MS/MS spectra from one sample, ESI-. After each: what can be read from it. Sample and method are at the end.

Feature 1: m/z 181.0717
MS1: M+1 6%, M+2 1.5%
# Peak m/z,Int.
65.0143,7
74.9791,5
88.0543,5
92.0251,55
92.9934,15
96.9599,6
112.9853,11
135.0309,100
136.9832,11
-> Tentative composition C6H13O6-. A better scan would help confirm this. RT = 2.1 min Collision energy 35.

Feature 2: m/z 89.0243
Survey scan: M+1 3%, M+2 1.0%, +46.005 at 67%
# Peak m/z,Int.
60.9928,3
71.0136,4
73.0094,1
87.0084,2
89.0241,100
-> [M-H]- of C3H6O3, probably Lactic acid, CC(O)C(=O)O. Estimated probability 0.86. RT = 1.9 min Collision energy 35.
Candidates for C3H6O3 [M-H]-, with the chance of each: Lactic acid, CC(O)C(=O)O 86%; Dihydroxyacetone, O=C(CO)CO 6%; none of these 8%
Peak formulas, by exact mass: 89.0241 = C3H5O3- precursor; 71.0136 = C3H3O2- (H2O lost); 60.9928 = CHO3- (C2H4 lost)

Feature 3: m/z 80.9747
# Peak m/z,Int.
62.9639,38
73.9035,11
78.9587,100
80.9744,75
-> Composition H2O3P-; not identified further. Possibly formed in the source. RT = 2.0 min Collision energy 35.

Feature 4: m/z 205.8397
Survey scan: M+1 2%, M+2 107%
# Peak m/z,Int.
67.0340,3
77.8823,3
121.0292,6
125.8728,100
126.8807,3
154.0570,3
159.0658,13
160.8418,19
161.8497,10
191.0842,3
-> Likely inorganic or metal-containing ion. Estimated probability 0.80. RT = 2.0 min Collision energy 35.

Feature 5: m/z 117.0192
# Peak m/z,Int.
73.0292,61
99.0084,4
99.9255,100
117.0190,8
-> Composition C4H5O4-; not identified further. The spectrum may be mixed. RT = 2.1 min Collision energy 35.

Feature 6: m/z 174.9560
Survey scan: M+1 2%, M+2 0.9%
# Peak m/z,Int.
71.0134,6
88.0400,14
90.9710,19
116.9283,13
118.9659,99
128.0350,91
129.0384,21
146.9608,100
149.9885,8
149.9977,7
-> Likely inorganic or metal-containing ion. Estimated probability 0.80. RT = 2.1 min Collision energy 35.

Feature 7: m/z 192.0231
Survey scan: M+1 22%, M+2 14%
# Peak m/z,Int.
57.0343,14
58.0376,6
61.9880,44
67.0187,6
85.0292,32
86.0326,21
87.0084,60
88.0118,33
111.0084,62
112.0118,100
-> Composition C6H7O7-; not identified further. What was isolated is the M+1 isotope of that ion. RT = 2.0 min Collision energy 35.

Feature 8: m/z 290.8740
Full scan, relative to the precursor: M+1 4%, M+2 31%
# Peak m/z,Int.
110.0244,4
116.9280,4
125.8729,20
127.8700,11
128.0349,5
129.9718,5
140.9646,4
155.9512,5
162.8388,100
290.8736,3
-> Likely inorganic or metal-containing ion. Estimated probability 0.80. RT = 2.0 min Collision energy 35.

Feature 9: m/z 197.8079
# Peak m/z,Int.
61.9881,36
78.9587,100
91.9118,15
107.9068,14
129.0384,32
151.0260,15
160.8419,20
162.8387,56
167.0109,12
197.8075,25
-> Likely inorganic or metal-containing ion. Estimated probability 0.80. RT = 2.0 min Collision energy 35.

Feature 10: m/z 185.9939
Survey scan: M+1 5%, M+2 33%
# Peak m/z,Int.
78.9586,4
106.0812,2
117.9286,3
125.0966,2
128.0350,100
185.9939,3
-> Likely formula C5H8ClNO3 ([M+Na-2H]-, ion C5H6ClNNaO3-). This ion alone may not settle the call. Estimated probability 0.75. RT = 2.1 min Collision energy 35.
Peak formulas, by exact mass: 185.9939 = C5H6ClNNaO3- precursor; 128.0350 = C5H6NO3- (ClNa lost)

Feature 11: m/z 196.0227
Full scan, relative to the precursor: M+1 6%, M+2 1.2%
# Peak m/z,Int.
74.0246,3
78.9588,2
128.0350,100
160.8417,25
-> [M-H+HCOONa]- of C5H7NO3, probably Pyroglutamic acid, O=C1CCC(C(=O)O)N1. Likely class: Carboxylic acids and derivatives. This ion alone may not settle the call. Estimated probability 0.83. RT = 2.0 min Collision energy 35.
Peak formulas, by exact mass: 128.0350 = C5H6NO3- (CHNaO2 lost)

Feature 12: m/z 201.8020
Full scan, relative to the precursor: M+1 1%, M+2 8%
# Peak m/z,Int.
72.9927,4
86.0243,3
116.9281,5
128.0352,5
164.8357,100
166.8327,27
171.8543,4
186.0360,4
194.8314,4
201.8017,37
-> Likely inorganic or metal-containing ion. A better scan would help confirm this. Estimated probability 0.78. RT = 2.0 min Collision energy 35.

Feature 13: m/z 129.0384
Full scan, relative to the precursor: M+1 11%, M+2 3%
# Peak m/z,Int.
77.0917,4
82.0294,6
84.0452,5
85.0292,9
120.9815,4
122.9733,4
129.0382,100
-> Composition C5H6NO3-; not identified further. What was isolated is the M+1 isotope of that ion. Estimated probability 0.94. RT = 2.0 min Collision energy 35.

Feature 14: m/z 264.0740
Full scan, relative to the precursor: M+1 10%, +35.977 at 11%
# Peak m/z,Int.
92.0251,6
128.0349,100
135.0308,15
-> Likely formula C10H11N5O4 ([M-H]-, ion C10H10N5O4-). Likely class: Carboxylic acids and derivatives. A better scan would help confirm this. Estimated probability 0.92. RT = 2.0 min Collision energy 35.
Candidates for C10H11N5O4 [M-H]-, with the chance of each: 2-[3-(6-oxo-1H-purin-9-yl)propanoylamino]acetic acid, O=C(O)CNC(=O)CCn1cnc2c(=O)[nH]cnc21 35%; none of these 65%
Peak formulas, by exact mass: 135.0308 = C5H3N4O-; 128.0349 = C5H6NO3-; 92.0251 = C4H2N3-

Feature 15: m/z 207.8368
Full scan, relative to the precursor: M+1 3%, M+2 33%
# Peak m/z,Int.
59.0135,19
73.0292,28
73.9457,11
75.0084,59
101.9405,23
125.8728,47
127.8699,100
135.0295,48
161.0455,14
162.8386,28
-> Likely inorganic or metal-containing ion. Estimated probability 0.80. RT = 2.0 min Collision energy 35.

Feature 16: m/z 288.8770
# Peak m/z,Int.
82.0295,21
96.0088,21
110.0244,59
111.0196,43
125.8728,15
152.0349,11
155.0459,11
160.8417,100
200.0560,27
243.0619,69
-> Likely inorganic or metal-containing ion. A better scan would help confirm this. Estimated probability 0.78. The spectrum may be mixed. RT = 2.0 min Collision energy 35.

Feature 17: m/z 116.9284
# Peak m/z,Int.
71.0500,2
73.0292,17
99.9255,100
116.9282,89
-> Likely inorganic or metal-containing ion. A better scan would help confirm this. Estimated probability 0.78. RT = 2.0 min Collision energy 35.

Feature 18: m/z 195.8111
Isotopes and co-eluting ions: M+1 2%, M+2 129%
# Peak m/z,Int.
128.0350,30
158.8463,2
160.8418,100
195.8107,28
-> Likely inorganic or metal-containing ion. Estimated probability 0.80. RT = 1.9 min Collision energy 35.

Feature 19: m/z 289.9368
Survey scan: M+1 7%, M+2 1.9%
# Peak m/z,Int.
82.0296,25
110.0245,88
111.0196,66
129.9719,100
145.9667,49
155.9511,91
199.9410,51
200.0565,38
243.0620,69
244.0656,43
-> Likely inorganic or metal-containing ion. A better scan would help confirm this. Estimated probability 0.78. RT = 2.0 min Collision energy 35.

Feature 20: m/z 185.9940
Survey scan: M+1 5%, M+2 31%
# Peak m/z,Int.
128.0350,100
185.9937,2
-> Likely formula C5H8ClNO3 ([M+Na-2H]-, ion C5H6ClNNaO3-). This ion alone may not settle the call. Estimated probability 0.75. RT = 2.0 min Collision energy 35.
Peak formulas, by exact mass: 185.9937 = C5H6ClNNaO3- precursor; 128.0350 = C5H6NO3- (ClNa lost)

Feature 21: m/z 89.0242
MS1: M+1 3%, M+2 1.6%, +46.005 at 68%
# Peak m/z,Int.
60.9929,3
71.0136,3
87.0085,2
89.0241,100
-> [M-H]- of C3H6O3, probably Lactic acid, CC(O)C(=O)O. Estimated probability 0.87. RT = 2.0 min Collision energy 35.
Candidates for C3H6O3 [M-H]-, with the chance of each: Lactic acid, CC(O)C(=O)O 87%; Dihydroxyacetone, O=C(CO)CO 6%; none of these 7%
Peak formulas, by exact mass: 89.0241 = C3H5O3- precursor; 71.0136 = C3H3O2- (H2O lost); 60.9929 = CHO3- (C2H4 lost)

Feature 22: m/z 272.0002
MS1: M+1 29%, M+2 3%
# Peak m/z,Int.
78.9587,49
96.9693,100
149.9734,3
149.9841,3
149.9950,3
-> Likely inorganic or metal-containing ion. Estimated probability 0.80. RT = 1.9 min Collision energy 35.

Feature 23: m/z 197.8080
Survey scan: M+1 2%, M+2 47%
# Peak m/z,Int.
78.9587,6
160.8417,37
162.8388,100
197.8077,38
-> Likely inorganic or metal-containing ion. A better scan would help confirm this. Estimated probability 0.77. RT = 1.9 min Collision energy 35.

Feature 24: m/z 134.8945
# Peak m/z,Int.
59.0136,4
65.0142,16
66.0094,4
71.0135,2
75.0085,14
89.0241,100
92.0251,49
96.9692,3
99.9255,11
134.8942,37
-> No confident match or formula. The spectrum may be mixed. RT = 2.1 min Collision energy 35.

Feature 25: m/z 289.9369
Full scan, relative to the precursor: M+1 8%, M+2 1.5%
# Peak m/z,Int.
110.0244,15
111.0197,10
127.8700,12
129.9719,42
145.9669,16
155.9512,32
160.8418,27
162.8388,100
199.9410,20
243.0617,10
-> Likely inorganic or metal-containing ion. Estimated probability 0.80. RT = 2.0 min Collision energy 35.

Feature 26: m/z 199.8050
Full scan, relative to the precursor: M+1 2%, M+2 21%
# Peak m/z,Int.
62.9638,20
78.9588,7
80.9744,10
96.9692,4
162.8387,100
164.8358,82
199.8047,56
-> Likely inorganic or metal-containing ion. Estimated probability 0.80. RT = 1.9 min Collision energy 35.

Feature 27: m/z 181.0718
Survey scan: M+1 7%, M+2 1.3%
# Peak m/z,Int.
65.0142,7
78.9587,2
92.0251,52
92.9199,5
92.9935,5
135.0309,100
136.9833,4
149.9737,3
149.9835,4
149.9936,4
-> Tentative composition C6H13O6-. A better scan would help confirm this. RT = 2.0 min Collision energy 35.

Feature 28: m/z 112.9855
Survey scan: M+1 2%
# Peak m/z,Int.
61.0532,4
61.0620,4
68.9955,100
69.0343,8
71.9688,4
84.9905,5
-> [M-H]- of C2HF3O2, probably Trifluoroacetic acid, O=C(O)C(F)(F)F. Likely class: Carboxylic acids and derivatives. Estimated probability 0.81. RT = 2.0 min Collision energy 35.
Candidates for C2HF3O2 [M-H]-, with the chance of each: Trifluoroacetic acid, O=C(O)C(F)(F)F 81%; none of these 19%
Peak formulas, by exact mass: 84.9905 = CF3O- (CO lost); 68.9955 = CF3- (CO2 lost)

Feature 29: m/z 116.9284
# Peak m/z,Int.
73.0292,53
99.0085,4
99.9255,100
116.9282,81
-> Likely inorganic or metal-containing ion. A better scan would help confirm this. Estimated probability 0.78. RT = 2.0 min Collision energy 35.

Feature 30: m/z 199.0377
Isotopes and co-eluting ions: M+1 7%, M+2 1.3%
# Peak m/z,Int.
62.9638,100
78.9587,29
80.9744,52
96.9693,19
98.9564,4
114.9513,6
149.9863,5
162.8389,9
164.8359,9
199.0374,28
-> Likely formula C5H13O6P ([M-H]-, ion C5H12O6P-). Estimated probability 0.71. RT = 2.0 min Collision energy 35.
Candidates for C5H13O6P [M-H]-, with the chance of each: OCC(CO)(CO)COP(O)O 18%; [(2R,3S)-2,3,4-trihydroxypentyl] dihydrogen phosphite, CC(O)C(O)C(O)COP(O)O 6%; none of these 76%
Peak formulas, by exact mass: 199.0374 = C5H12O6P- precursor; 96.9693 = H2O4P-; 80.9744 = H2O3P-; 78.9587 = O3P-

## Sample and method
Organism: Homo sapiens
Mass spectrometer: Thermo Fusion Tribrid Orbitrap
Study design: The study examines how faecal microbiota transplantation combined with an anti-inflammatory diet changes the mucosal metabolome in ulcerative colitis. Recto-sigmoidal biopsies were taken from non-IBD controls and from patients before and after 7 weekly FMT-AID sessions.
Sample metadata: treatment: after FMT-AID; material: colon biopsy; clinical group: ulcerative colitis; factor: Post-FMT; sample source: Biopsy
Project: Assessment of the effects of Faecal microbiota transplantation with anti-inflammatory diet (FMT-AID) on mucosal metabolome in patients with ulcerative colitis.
